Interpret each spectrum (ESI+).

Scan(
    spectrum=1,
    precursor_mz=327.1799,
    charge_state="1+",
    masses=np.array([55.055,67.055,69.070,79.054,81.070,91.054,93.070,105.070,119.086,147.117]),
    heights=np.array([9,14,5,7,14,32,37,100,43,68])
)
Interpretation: Ion C17H27O6+, likely [M+H]+ of C17H26O6; structure open. RT 4.2 min.
Peak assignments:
- m/z 55.055 C4H7+
- m/z 67.055 C5H7+
- m/z 69.070 C5H9+
- m/z 79.054 C6H7+
- m/z 81.070 C6H9+
- m/z 91.054 C7H7+
- m/z 93.070 C7H9+
- m/z 105.070 C8H9+
- m/z 119.086 C9H11+
- m/z 147.117 C11H15+

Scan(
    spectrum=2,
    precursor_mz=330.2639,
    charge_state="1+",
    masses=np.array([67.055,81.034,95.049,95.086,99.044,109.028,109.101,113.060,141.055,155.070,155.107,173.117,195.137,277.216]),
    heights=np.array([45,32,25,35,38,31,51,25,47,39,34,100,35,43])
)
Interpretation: Ion C18H36NO4+, likely [M+NH4]+ of C18H32O4; structure open. RT 4.4 min.
Peak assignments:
- m/z 67.055 C5H7+
- m/z 81.034 C5H5O+
- m/z 95.049 C6H7O+
- m/z 95.086 C7H11+
- m/z 99.044 C5H7O2+
- m/z 109.028 C6H5O2+
- m/z 109.101 C8H13+
- m/z 113.060 C6H9O2+
- m/z 141.055 C7H9O3+
- m/z 155.070 C8H11O3+
- m/z 155.107 C9H15O2+
- m/z 173.117 C9H17O3+
- m/z 277.216 C18H29O2+

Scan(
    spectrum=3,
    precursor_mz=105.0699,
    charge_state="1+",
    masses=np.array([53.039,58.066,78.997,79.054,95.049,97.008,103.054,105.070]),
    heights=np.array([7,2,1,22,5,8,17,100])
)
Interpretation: Ion formula C8H9+; adduct and structure open. RT 4.2 min.

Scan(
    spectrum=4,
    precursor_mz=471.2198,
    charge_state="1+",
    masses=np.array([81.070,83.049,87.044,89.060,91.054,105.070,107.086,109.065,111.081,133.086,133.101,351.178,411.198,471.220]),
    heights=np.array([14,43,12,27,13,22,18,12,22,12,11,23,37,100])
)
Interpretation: Ion C21H36NaO10+, likely [M+Na]+ of C21H36O10; structure open. This ion alone may not settle the call. RT 3.8 min.
Peak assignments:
- m/z 81.070 C6H9+
- m/z 83.049 C5H7O+
- m/z 87.044 C4H7O2+
- m/z 89.060 C4H9O2+
- m/z 91.054 C7H7+
- m/z 105.070 C8H9+
- m/z 107.086 C8H11+
- m/z 109.065 C7H9O+
- m/z 111.081 C7H11O+
- m/z 133.086 C6H13O3+
- m/z 133.101 C10H13+
- m/z 351.178 C17H28NaO6+
- m/z 411.198 C19H32NaO8+
- m/z 471.220 C21H36NaO10+ precursor

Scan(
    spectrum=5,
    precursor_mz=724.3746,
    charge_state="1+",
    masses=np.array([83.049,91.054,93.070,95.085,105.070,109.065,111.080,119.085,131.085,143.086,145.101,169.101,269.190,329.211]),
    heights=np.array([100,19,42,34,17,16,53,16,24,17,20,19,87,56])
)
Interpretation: Ion formula probably C33H58NO16+. RT 4.6 min.
Peak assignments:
- m/z 83.049 C5H7O+
- m/z 91.054 C7H7+
- m/z 93.070 C7H9+
- m/z 95.085 C7H11+
- m/z 105.070 C8H9+
- m/z 109.065 C7H9O+
- m/z 111.080 C7H11O+
- m/z 119.085 C9H11+
- m/z 131.085 C10H11+
- m/z 143.086 C11H11+
- m/z 145.101 C11H13+
- m/z 169.101 C13H13+
- m/z 269.190 C19H25O+
- m/z 329.211 C21H29O3+

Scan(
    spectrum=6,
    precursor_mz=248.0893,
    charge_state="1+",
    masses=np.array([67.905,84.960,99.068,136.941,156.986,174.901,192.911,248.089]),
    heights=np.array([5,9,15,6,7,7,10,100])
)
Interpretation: Ion formula C11H15NNaO4+; adduct and structure open. This ion alone may not settle the call. RT 2.6 min.

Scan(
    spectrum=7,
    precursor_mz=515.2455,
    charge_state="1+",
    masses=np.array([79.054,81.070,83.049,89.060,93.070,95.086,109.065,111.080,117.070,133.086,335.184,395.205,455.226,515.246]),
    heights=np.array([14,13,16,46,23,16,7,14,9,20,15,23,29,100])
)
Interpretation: Neutral losses: C2H4O2 to 455.226. Candidate ion formulas, none certain: C29H39O6S+ (93% of fragment height). Under C29H39O6S+: peaks explained: 455.226 C27H35O4S+, 395.205 C25H31O2S+, 335.184 C19H27O5+, 117.070 C9H9+, 111.080 C7H11O+, 109.065 C7H9O+, 95.086 C7H11+, 93.070 C7H9+, 83.049 C5H7O+, 81.070 C6H9+, 79.054 C6H7+. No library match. RT 3.6 min.

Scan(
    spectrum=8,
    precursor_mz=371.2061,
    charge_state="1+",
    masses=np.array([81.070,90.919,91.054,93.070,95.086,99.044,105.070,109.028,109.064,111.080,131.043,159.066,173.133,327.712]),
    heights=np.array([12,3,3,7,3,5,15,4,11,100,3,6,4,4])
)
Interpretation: Ion C19H31O7+, likely [M+H]+ of C19H30O7; structure open. RT 4.5 min.
Peak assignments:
- m/z 81.070 C6H9+
- m/z 93.070 C7H9+
- m/z 99.044 C5H7O2+
- m/z 105.070 C8H9+
- m/z 109.064 C7H9O+
- m/z 111.080 C7H11O+
- m/z 159.066 C7H11O4+
Chance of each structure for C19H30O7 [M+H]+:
- CC(=O)OCC(OC(C)=O)C1OC(C)C(C)C2OC3(CCCCC3)OC12: 4%
- CC(=O)OCC1OC(OCCC2=CCC3CC2C3(C)C)C(O)C(O)C1O (in silico): 4%
- C=C(CO)C(O)C(=O)OC(CCC=CCCC=CC(=O)OC)C(C)(C)O: 3%
- not listed: 89%

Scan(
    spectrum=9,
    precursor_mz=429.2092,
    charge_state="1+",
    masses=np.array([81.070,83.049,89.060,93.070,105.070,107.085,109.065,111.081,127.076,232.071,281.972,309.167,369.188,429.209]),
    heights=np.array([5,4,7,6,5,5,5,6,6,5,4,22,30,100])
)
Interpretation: Ion formula probably C19H34NaO9+. RT 3.3 min.
Peak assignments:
- m/z 81.070 C6H9+
- m/z 83.049 C5H7O+
- m/z 89.060 C4H9O2+
- m/z 93.070 C7H9+
- m/z 105.070 C8H9+
- m/z 107.085 C8H11+
- m/z 109.065 C7H9O+
- m/z 111.081 C7H11O+
- m/z 127.076 C7H11O2+
- m/z 309.167 C15H26NaO5+
- m/z 369.188 C17H30NaO7+
- m/z 429.209 C19H34NaO9+ precursor

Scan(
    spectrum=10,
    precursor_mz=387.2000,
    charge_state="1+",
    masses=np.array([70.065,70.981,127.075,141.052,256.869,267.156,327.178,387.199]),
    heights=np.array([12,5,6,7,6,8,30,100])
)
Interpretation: Small ions: 127.075 C7H11O2+, 70.065 C4H8N+. No formula scored well. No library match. RT 2.8 min.

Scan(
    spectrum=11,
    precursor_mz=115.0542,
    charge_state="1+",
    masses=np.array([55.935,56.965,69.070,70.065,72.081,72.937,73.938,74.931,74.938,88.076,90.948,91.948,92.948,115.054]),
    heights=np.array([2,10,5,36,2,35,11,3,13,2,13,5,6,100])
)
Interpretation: No formula scored well. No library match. RT 3.3 min.

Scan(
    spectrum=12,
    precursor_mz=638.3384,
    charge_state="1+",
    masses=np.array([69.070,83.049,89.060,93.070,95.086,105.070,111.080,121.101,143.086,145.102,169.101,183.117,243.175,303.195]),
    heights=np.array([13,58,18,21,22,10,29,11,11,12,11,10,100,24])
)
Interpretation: Candidate ion formulas, none certain: C29H52NO14+ (97% of fragment height). The first would be C29H48O14 as [M+NH4]+. Under C29H52NO14+: assigned ions: 303.195 C19H27O3+, 243.175 C17H23O+, 183.117 C14H15+, 169.101 C13H13+, 145.102 C11H13+, 143.086 C11H11+, 121.101 C9H13+, 111.080 C7H11O+, 105.070 C8H9+, 95.086 C7H11+, 93.070 C7H9+, 89.060 C4H9O2+, 83.049 C5H7O+, 69.070 C5H9+. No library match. RT 4.4 min.

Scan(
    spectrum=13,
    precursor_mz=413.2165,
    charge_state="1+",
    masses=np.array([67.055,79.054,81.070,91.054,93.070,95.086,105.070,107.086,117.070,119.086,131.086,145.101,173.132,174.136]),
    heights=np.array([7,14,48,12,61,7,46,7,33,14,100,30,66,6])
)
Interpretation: Ion C21H33O8+, likely [M+H]+ of C21H32O8; structure open. RT 4.5 min.
Peak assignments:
- m/z 67.055 C5H7+
- m/z 79.054 C6H7+
- m/z 81.070 C6H9+
- m/z 91.054 C7H7+
- m/z 93.070 C7H9+
- m/z 95.086 C7H11+
- m/z 105.070 C8H9+
- m/z 107.086 C8H11+
- m/z 117.070 C9H9+
- m/z 119.086 C9H11+
- m/z 131.086 C10H11+
- m/z 145.101 C11H13+
- m/z 173.132 C13H17+

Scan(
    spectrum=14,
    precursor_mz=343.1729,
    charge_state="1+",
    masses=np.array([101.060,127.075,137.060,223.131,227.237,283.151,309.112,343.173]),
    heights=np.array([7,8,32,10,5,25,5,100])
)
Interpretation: Neutral losses: C2H4O2 to 283.151. Small ions: 127.075 C7H11O2+, 101.060 C5H9O2+. Candidate ion formulas, none certain: C15H28NaO7+ (81% of fragment height). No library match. RT 2.8 min.

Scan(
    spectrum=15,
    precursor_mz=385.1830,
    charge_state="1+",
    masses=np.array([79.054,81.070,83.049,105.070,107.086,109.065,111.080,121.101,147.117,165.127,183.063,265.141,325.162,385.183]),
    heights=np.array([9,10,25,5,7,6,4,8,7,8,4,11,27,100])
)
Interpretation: Ion formula probably C17H30NaO8+. RT 3.4 min.
Peak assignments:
- m/z 79.054 C6H7+
- m/z 81.070 C6H9+
- m/z 83.049 C5H7O+
- m/z 105.070 C8H9+
- m/z 107.086 C8H11+
- m/z 109.065 C7H9O+
- m/z 111.080 C7H11O+
- m/z 121.101 C9H13+
- m/z 147.117 C11H15+
- m/z 165.127 C11H17O+
- m/z 183.063 C7H12NaO4+
- m/z 265.141 C13H22NaO4+
- m/z 325.162 C15H26NaO6+
- m/z 385.183 C17H30NaO8+ precursor

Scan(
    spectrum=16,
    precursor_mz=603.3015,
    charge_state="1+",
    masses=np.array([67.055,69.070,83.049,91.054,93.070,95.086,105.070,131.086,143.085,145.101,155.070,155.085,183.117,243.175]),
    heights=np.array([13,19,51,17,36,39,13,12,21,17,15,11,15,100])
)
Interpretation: Candidate ion formulas, none certain: C29H47O13+ (100% of fragment height). The first would be C29H46O13 as [M+H]+. Under C29H47O13+: main product ions: 243.175 C17H23O+, 183.117 C14H15+, 155.085 C12H11+, 155.070 C8H11O3+, 145.101 C11H13+, 143.085 C11H11+, 131.086 C10H11+, 105.070 C8H9+, 95.086 C7H11+, 93.070 C7H9+, 91.054 C7H7+, 83.049 C5H7O+, 69.070 C5H9+, 67.055 C5H7+. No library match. RT 4.4 min.

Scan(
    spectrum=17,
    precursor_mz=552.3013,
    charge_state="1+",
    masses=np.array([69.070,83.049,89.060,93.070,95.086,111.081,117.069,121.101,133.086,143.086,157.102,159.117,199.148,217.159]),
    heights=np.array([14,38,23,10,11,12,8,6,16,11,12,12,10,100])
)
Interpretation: Ion C25H46NO12+, likely [M+NH4]+ of C25H42O12; structure open. RT 4.1 min.
Peak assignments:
- m/z 69.070 C5H9+
- m/z 83.049 C5H7O+
- m/z 89.060 C4H9O2+
- m/z 93.070 C7H9+
- m/z 95.086 C7H11+
- m/z 111.081 C7H11O+
- m/z 117.069 C9H9+
- m/z 121.101 C9H13+
- m/z 133.086 C6H13O3+
- m/z 143.086 C11H11+
- m/z 157.102 C12H13+
- m/z 159.117 C12H15+
- m/z 199.148 C15H19+
- m/z 217.159 C15H21O+

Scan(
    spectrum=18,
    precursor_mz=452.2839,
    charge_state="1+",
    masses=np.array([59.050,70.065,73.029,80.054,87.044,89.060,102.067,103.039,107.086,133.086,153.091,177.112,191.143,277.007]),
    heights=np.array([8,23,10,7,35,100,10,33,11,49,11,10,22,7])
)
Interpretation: Small ions: 133.086 C6H13O3+, 107.086 C8H11+, 103.039 C4H7O3+, 89.060 C4H9O2+, 87.044 C4H7O2+, 73.029 C3H5O2+, 70.065 C4H8N+, 59.050 C3H7O+. Candidate ion formulas, none certain: C21H42NO9+ (83% of fragment height). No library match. RT 3.4 min.

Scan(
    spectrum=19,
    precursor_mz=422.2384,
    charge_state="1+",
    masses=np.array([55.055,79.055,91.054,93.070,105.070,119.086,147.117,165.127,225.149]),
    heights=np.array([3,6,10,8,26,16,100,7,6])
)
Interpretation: Ion C19H36NO9+, likely [M+NH4]+ of C19H32O9; structure open. RT 4.2 min.
Peak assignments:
- m/z 79.055 C6H7+
- m/z 91.054 C7H7+
- m/z 93.070 C7H9+
- m/z 105.070 C8H9+
- m/z 119.086 C9H11+
- m/z 147.117 C11H15+
- m/z 165.127 C11H17O+
- m/z 225.149 C13H21O3+

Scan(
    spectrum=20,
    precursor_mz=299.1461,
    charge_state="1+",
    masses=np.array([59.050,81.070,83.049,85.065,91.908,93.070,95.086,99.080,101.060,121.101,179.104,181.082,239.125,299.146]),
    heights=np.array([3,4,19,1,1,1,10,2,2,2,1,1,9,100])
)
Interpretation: Neutral losses: C2H4O2 to 239.125. Small ions: 121.101 C9H13+, 101.060 C5H9O2+, 99.080 C6H11O+, 95.086 C7H11+, 93.070 C7H9+, 85.065 C5H9O+, 83.049 C5H7O+, 81.070 C6H9+, 59.050 C3H7O+. Candidate ion formulas, none certain: C13H24NaO6+ (85% of fragment height). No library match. RT 2.9 min.

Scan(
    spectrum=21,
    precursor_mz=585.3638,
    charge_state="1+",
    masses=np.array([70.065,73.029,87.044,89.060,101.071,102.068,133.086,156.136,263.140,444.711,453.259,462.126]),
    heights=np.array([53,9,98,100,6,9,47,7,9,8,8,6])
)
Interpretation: Small ions: 133.086 C6H13O3+, 101.071 C4H9N2O+, 89.060 C4H9O2+, 87.044 C4H7O2+, 73.029 C3H5O2+, 70.065 C4H8N+. Candidate ion formulas, none certain: C30H54N2O7P+ (86% of fragment height). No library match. RT 3.6 min.

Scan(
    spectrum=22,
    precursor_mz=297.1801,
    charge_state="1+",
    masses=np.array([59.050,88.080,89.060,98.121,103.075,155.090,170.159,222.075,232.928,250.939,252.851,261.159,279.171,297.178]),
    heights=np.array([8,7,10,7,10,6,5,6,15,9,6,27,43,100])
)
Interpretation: Neutral losses: H2O to 279.171, 2 H2O to 261.159. Small ions: 103.075 C5H11O2+, 89.060 C4H9O2+. No formula scored well. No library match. RT 2.7 min.

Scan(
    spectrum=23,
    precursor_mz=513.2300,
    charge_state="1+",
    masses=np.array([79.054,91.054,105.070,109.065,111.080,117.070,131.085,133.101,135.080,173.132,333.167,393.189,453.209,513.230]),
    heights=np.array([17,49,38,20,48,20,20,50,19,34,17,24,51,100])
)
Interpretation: Ion formula probably C23H38NaO11+. RT 4.5 min.
Peak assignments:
- m/z 79.054 C6H7+
- m/z 91.054 C7H7+
- m/z 105.070 C8H9+
- m/z 109.065 C7H9O+
- m/z 111.080 C7H11O+
- m/z 117.070 C9H9+
- m/z 131.085 C10H11+
- m/z 133.101 C10H13+
- m/z 135.080 C9H11O+
- m/z 173.132 C13H17+
- m/z 333.167 C17H26NaO5+
- m/z 393.189 C19H30NaO7+
- m/z 453.209 C21H34NaO9+
- m/z 513.230 C23H38NaO11+ precursor

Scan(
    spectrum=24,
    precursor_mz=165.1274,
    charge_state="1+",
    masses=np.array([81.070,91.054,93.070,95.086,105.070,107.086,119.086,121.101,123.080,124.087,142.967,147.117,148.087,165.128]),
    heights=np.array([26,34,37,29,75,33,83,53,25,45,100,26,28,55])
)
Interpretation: Neutral losses: H2O to 147.117, C3H6 to 123.080, C2H6O to 119.086. Small ions: 147.117 C11H15+, 124.087 C6H10N3+, 123.080 C8H11O+, 121.101 C9H13+, 119.086 C9H11+, 107.086 C8H11+, 105.070 C8H9+, 95.086 C7H11+, 93.070 C7H9+, 91.054 C7H7+, 81.070 C6H9+. No formula scored well. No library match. RT 3.4 min.

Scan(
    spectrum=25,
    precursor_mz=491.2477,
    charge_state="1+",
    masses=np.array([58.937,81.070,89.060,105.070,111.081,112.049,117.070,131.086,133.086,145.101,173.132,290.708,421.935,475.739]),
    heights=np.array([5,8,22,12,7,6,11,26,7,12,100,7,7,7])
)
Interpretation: Ion formula probably C23H39O11+. This ion alone may not settle the call. RT 4.5 min.
Peak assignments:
- m/z 81.070 C6H9+
- m/z 89.060 C4H9O2+
- m/z 105.070 C8H9+
- m/z 111.081 C7H11O+
- m/z 117.070 C9H9+
- m/z 131.086 C10H11+
- m/z 133.086 C6H13O3+
- m/z 145.101 C11H13+
- m/z 173.132 C13H17+

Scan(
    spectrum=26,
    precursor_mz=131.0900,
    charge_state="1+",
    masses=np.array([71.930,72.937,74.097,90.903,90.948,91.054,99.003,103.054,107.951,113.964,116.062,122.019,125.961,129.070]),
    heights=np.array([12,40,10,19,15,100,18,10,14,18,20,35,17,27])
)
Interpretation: No formula scored well. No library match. RT 4.5 min.

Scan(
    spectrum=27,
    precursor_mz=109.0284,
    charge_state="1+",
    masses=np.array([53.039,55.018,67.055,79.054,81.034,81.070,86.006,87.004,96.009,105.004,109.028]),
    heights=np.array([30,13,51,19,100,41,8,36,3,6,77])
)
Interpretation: [M+H-H2O]+ of C6H6O3; best candidate, uncertain: 5-Hydroxymethyl-2-furancarboxaldehyde, O=Cc1ccc(CO)o1. RT 3.7 min.

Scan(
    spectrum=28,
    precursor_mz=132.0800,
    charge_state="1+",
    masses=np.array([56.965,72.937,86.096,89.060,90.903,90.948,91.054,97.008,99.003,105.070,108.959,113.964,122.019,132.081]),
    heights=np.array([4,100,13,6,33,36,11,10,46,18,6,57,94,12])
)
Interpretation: Ion formula probably C9H10N+. Some main peaks are unassigned, so the spectrum may be mixed. RT 3.3 min.

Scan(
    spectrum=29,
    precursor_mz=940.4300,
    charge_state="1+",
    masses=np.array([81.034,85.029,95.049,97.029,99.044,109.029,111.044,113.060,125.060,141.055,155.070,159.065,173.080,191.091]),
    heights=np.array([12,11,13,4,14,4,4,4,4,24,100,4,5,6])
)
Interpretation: Small ions: 155.070 C8H11O3+, 141.055 C7H9O3+, 99.044 C5H7O2+, 95.049 C6H7O+, 85.029 C4H5O2+, 81.034 C5H5O+. No formula scored well. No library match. RT 4.5 min.

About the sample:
Sample origin: Homo sapiens
Acquired on: Q Exactive
Extract: 80% methanol
Material: saliva
Time: 19:00 h
Dataset: SEED - Saliva Dataset
